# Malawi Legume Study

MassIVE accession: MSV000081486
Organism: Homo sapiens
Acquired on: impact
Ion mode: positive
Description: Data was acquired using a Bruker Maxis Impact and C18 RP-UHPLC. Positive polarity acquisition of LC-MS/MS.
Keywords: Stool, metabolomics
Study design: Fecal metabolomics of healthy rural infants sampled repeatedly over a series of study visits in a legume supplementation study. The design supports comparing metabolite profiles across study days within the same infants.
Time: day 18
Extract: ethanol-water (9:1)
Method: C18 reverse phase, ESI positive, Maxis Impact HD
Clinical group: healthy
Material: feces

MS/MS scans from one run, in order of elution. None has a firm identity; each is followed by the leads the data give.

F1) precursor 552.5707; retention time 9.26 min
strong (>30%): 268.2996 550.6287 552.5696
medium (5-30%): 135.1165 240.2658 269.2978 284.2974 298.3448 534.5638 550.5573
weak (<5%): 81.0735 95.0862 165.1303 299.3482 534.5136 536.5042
The ion is C36H74NO2+. This scan alone may not settle the call.

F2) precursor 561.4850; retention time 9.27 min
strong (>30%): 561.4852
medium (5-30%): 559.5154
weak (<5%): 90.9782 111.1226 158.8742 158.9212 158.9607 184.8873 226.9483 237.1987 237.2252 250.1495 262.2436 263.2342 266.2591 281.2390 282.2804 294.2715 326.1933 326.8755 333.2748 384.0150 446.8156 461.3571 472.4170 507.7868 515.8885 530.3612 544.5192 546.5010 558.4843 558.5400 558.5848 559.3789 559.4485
The ion is C34H66NaO4+. Another ion of the same compound would help confirm this.

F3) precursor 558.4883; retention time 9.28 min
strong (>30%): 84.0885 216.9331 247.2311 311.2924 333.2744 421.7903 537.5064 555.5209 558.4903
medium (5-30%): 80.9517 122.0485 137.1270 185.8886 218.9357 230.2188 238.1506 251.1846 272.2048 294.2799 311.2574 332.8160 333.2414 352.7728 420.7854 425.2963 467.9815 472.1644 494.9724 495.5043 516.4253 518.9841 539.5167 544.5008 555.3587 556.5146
Tentative composition C34H65NNaO3+. Another ion of the same compound would help confirm this. Some main peaks are unassigned, so the spectrum may be mixed.

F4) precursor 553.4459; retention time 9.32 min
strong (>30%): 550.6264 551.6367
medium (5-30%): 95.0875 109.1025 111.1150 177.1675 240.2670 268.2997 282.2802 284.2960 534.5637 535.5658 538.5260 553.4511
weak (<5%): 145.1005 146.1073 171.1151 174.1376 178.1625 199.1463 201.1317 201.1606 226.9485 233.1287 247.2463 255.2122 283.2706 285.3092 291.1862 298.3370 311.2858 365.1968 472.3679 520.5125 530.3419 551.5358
Low-mass fragments fit 111.1150 C8H15+, 109.1025 C8H13+.

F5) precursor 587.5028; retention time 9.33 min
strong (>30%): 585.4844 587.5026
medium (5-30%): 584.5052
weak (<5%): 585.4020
Tentative composition C36H68NaO4+. This scan alone may not settle the call.

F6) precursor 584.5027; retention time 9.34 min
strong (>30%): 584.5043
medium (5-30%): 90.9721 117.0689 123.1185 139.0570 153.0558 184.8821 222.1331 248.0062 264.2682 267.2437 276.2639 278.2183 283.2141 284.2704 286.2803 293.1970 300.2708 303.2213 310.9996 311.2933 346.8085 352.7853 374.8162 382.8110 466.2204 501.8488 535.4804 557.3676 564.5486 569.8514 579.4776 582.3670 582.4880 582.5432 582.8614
The ion is C36H67NNaO3+. Another ion of the same compound would help confirm this.

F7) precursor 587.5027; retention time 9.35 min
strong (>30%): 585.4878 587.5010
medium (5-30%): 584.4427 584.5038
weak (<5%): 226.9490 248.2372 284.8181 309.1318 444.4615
Tentative composition C36H68NaO4+. This scan alone may not settle the call.

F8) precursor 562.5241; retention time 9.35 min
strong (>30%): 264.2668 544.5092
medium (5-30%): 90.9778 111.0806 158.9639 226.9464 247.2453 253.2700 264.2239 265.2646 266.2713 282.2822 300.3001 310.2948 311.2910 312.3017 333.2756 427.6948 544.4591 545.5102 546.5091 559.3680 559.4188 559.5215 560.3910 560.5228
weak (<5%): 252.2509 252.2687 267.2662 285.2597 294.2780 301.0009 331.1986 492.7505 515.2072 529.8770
Tentatively the lipid Cer 36:3;O2 (C36H67NO3, [M+H]+). This scan alone may not settle the call. Estimated probability 0.51.
Peak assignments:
  111.0806 = C7H11O+
  252.2687 = C17H34N+
  264.2668 = C18H34N+
  282.2822 = C18H36NO+
  285.2597 = C21H33+
  294.2780 = C19H36NO+
  311.2910 = C20H39O2+
  333.2756 = C22H37O2+
  544.5092 = C36H66NO2+

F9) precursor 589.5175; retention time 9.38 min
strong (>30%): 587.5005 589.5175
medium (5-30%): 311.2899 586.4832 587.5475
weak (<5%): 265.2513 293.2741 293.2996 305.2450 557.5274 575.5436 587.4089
Tentative composition C36H70NaO4+. This scan alone may not settle the call.

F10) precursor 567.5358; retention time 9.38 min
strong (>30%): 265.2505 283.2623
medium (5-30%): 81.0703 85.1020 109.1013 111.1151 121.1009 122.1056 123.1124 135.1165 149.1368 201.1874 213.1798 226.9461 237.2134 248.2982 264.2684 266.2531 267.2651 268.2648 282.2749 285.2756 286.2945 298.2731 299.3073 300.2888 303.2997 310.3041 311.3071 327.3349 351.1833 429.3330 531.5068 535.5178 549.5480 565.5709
Tentative composition C36H71O4+. Estimated probability 0.61.
Peak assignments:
  81.0703 = C6H9+
  85.1020 = C6H13+
  109.1013 = C8H13+
  111.1151 = C8H15+
  121.1009 = C9H13+
  135.1165 = C10H15+
  265.2505 = C18H33O+
  283.2623 = C18H35O2+

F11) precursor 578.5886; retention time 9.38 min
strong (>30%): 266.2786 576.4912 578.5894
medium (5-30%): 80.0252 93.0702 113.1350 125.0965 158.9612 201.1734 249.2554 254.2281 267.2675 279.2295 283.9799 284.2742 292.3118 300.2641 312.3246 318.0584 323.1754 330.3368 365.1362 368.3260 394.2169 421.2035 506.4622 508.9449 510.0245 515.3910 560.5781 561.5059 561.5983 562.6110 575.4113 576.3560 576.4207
Tentative composition C38H76NO2+. This scan alone may not settle the call.

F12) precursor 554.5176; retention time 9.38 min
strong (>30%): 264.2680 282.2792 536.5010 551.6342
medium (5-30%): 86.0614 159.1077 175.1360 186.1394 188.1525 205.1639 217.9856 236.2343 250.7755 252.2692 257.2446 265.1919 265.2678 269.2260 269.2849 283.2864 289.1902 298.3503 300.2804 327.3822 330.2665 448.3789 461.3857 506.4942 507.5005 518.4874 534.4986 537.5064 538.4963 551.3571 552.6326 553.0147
Likely formula C34H67NO4 ([M+H]+, ion C34H68NO4+). This scan alone may not settle the call. Estimated probability 0.80.
Peak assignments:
  86.0614 = C4H8NO+
  252.2692 = C17H34N+
  257.2446 = C16H33O2+
  264.2680 = C18H34N+
  269.2260 = C20H29+
  269.2849 = C18H37O+
  282.2792 = C18H36NO+
  330.2665 = C18H36NO4+
  506.4942 = C33H64NO2+
  518.4874 = C34H64NO2+
  536.5010 = C34H66NO3+

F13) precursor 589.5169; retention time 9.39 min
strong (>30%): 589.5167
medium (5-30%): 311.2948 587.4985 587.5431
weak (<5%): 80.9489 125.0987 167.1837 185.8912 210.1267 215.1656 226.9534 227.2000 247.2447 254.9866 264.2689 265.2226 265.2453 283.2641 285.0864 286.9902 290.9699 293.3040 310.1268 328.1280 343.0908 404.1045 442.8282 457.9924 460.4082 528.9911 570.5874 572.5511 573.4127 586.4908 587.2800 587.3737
Tentative composition C36H70NaO4+. This scan alone may not settle the call.

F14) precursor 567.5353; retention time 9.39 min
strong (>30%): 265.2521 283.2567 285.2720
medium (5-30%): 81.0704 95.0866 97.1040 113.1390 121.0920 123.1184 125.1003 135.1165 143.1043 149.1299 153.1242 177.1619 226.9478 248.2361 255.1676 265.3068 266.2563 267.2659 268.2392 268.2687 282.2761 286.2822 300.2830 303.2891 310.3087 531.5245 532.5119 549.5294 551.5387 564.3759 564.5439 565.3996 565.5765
Tentative composition C36H71O4+. Some main peaks are unassigned, so the spectrum may be mixed.

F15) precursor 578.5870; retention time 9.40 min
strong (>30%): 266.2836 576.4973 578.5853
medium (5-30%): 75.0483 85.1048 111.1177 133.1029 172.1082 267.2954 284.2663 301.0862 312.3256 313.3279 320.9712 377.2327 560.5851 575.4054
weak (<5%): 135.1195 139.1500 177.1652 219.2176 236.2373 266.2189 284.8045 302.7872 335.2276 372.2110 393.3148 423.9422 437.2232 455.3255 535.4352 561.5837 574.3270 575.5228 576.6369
Tentative composition C38H76NO2+. This scan alone may not settle the call.

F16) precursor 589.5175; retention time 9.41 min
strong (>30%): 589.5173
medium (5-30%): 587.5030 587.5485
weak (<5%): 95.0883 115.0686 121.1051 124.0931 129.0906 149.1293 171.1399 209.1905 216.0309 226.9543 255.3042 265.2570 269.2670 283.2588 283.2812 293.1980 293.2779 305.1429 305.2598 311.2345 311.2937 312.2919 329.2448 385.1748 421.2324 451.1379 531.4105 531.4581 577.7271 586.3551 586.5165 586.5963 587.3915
The ion is C36H70NaO4+. Another ion of the same compound would help confirm this.
